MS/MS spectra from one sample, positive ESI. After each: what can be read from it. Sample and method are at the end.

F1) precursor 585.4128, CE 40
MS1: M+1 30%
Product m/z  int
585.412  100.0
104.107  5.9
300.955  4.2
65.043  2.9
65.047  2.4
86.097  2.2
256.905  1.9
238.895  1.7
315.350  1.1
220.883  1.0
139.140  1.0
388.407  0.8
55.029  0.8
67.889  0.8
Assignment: Fragments with one fitting formula: 104.107 C5H14NO+, 86.097 C5H12N+, 55.029 C2H3N2+. Often a marker: 104.107 (choline), 86.097 (leucine or isoleucine immonium); isomers are possible. RT = 9.2 min

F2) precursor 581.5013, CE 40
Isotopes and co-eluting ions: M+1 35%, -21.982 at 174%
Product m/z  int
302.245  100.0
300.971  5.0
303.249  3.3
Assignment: Ion formula probably C36H66N2NaO2+. (p = 0.89). RT = 9.2 min.
Peak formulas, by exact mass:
- 302.245 C18H33NNaO+

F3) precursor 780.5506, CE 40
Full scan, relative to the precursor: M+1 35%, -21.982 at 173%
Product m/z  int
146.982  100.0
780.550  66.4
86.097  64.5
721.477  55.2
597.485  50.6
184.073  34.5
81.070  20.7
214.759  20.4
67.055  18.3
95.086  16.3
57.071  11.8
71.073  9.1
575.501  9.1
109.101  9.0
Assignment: C42H80NNaO8P+; most likely C42H80NO8P as [M+Na]+. No structure assigned. Likely class: Glycerophospholipids. (p = 0.89). RT = 9.2 min.
Peak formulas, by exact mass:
- 780.550 C42H80NNaO8P+ (precursor)
- 721.477 C39H71NaO8P+ (C3H9N lost)
- 575.501 C35H68NaO4+
- 146.982 C2H5NaO4P+
- 109.101 C8H13+
- 95.086 C7H11+
- 86.097 C5H12N+
- 81.070 C6H9+
- 67.055 C5H7+
- 57.071 C4H9+

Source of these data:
Source: Triticum aestivum
MS platform: Thermo Q Exactive HF-X Orbitrap
Strain: Zhengmai 7698
Extract: 80% methanol
Method: positive polarity, C18
Material: grain
Sample: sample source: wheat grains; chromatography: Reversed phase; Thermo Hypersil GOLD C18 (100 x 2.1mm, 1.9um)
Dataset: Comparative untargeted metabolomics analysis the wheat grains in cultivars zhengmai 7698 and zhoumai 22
